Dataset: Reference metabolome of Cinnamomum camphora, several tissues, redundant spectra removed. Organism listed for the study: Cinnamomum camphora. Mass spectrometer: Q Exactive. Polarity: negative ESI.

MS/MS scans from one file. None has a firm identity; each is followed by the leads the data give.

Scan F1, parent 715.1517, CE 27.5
Major, 15-100%:
463.088 [C21H19O12-]; 300.027 [C15H8O7-•]; 147.044; 165.055; 207.066 [C11H11O4-]; 301.034; 271.025; 59.013
Minor, 0-15%:
255.030; 464.090; 151.003; 243.030 [C13H7O5-]; 178.998; 72.992
Call: Ion C33H31O18-, likely [M-H]- of C33H32O18; structure open. (p = 0.80)

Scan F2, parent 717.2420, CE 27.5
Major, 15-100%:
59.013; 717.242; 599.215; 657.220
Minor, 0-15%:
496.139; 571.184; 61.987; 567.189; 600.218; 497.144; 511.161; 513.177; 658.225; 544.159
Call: Neutral losses: C2H4O2 to 657.220, C6H10O4 to 571.184.

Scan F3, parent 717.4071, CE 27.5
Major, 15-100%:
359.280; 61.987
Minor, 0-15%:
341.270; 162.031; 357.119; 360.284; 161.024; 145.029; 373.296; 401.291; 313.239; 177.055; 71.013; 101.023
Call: Tentative formulas, best first: C37H57N4O10- (score 0.26, explains 86%).

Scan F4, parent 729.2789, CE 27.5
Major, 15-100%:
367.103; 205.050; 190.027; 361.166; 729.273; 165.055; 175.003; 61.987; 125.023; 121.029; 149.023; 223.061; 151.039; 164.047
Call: Not annotated.

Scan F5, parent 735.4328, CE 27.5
Major, 15-100%:
223.134 [C13H19O3-]; 293.212 [C18H29O3-]; 253.093 [C9H17O8-]
Minor, 0-15%:
195.138 [C12H19O2-]; 205.123 [C13H17O2-]; 459.224 [C22H35O10-]; 294.216; 224.137; 59.013; 275.202 [C18H27O2-]; 71.013; 101.023; 179.143; 235.082
Call: Ion formula probably C40H63O12-. (p = 0.51)

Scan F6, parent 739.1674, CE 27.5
Major, 15-100%:
177.019 [C9H5O4-]; 289.072 [C15H13O6- (*c1c(O)cc(O)c2c1OC(c1ccc(O)c(O)c1)C(O)C2)]; 339.051 [C18H11O7-]; 109.028; 587.120 [C31H23O12- (loss of C8H8O3)]; 161.023; 739.167 [C39H31O15- (precursor)]; 137.024; 449.087 [C24H17O9-]; 435.072 [C23H15O9-]
Minor, 0-15%:
125.023; 133.029; 287.057 [C15H11O6- (*c1c(O)cc(O)c2c1OC(c1ccc(O)c(O)c1)C(O)C2)]; 123.044
Call: [M-H]- of C39H32O15, probably cinchonain IIa, O=C1CC(c2ccc(O)c(O)c2)c2c(cc(O)c3c2OC(c2ccc(O)c(O)c2)C(O)C3c2c(O)cc(O)c3c2OC(c2ccc(O)c(O)c2)C(O)C3)O1. (p = 0.72).
Candidates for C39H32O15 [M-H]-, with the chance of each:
72% cinchonain IIa, O=C1CC(c2ccc(O)c(O)c2)c2c(cc(O)c3c2OC(c2ccc(O)c(O)c2)C(O)C3c2c(O)cc(O)c3c2OC(c2ccc(O)c(O)c2)C(O)C3)O1
28% something else

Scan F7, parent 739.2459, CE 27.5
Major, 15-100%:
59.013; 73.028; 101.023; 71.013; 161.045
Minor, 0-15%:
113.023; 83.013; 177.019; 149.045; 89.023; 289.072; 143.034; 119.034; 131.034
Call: Tentative formulas, best first: C35H39N4O14- (score 0.09, explains 92%).

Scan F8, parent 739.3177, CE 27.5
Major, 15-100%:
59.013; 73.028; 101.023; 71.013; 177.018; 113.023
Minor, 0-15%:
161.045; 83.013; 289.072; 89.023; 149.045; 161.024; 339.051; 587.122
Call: The ion is C36H51O16-.

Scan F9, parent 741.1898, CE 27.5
Major, 15-100%:
300.028 [C15H8O7-•]; 741.188 [C32H37O20- (precursor)]; 271.025; 255.030
Minor, 0-15%:
301.033; 243.030 [C13H7O5-]; 272.029; 151.003; 178.998; 227.034; 299.021; 125.024; 256.033; 254.023
Call: [M-H]- of C32H38O20; a weak lead is CC1OC(OCC2OC(Oc3c(-c4ccc(O)c(O)c4)oc4cc(O)cc(O)c4c3=O)C(OC3OCC(O)(CO)C3O)C(O)C2O)C(O)C(O)C1O or something close to it. Likely class: Flavonoids. (p = 0.52).
Candidates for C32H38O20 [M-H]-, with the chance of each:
20% CC1OC(OCC2OC(Oc3c(-c4ccc(O)c(O)c4)oc4cc(O)cc(O)c4c3=O)C(OC3OCC(O)(CO)C3O)C(O)C2O)C(O)C(O)C1O
5% Helicianeoide B, CC1OC(Oc2c(-c3ccc(O)c(O)c3)oc3cc(O)cc(O)c3c2=O)C(OC2OC(COC3OCC(O)C(O)C3O)C(O)C(O)C2O)C(O)C1O
5% quercetin 3-(2G-xylosylrutinoside), CC1OC(OCC2OC(Oc3c(-c4ccc(O)c(O)c4)oc4cc(O)cc(O)c4c3=O)C(OC3OCC(O)C(O)C3O)C(O)C2O)C(O)C(O)C1O
70% something else

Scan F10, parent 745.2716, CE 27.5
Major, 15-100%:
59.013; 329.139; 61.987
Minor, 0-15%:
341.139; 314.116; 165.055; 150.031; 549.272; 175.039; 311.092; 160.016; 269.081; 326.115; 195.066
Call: Ion formula probably C37H45O16-.

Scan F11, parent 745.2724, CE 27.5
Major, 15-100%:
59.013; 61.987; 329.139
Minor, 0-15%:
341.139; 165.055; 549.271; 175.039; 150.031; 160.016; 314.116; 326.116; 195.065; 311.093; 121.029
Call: Ion formula probably C37H45O16-.

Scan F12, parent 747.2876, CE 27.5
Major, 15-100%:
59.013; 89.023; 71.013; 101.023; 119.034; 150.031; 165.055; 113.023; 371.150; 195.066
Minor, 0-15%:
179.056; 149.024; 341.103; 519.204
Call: Tentative formulas, best first: C38H43N4O12- (score 0.09, explains 95%). Fragments with one fitting formula: 150.031 C6H4N3O2-.

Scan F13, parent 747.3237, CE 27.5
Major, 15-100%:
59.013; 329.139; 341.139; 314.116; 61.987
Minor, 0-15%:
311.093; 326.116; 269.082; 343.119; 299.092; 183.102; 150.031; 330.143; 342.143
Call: Tentative formulas, best first: C39H47N4O11- (score 0.09, explains 88%). Fragments with one fitting formula: 150.031 C6H4N3O2-.

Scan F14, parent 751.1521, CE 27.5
Major, 15-100%:
599.104 [C28H23O15- (loss of C8H8O3)]; 243.030 [C13H7O5-]; 125.023; 463.087; 300.028 [C15H8O7-•]; 301.036 [C15H9O7-]; 271.025; 283.023
Minor, 0-15%:
751.153 [C36H31O18- (precursor)]; 600.107; 625.121 [C30H25O15- (loss of C6H6O3)]; 161.023; 199.039 [C12H7O3-]; 57.033
Call: Ion formula probably C36H31O18-. (p = 0.76)

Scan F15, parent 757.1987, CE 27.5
Major, 15-100%:
757.198 [C36H37O18- (precursor)]; 311.056 [C17H11O6-]; 310.049 [C17H10O6-•]; 619.167 [C29H31O15- (loss of C7H6O3)]; 347.092 [C21H15O5-]; 253.050 [C15H9O4-]; 285.041 [C15H9O6-]
Minor, 0-15%:
227.034; 739.187 [C36H35O17- (loss of H2O)]; 255.030; 404.091 [C23H16O7-•]; 267.030; 283.025; 284.032 [C15H8O6-•]
Call: Ion C36H37O18-, likely [M-H]- of C36H38O18; structure open. (p = 0.78)
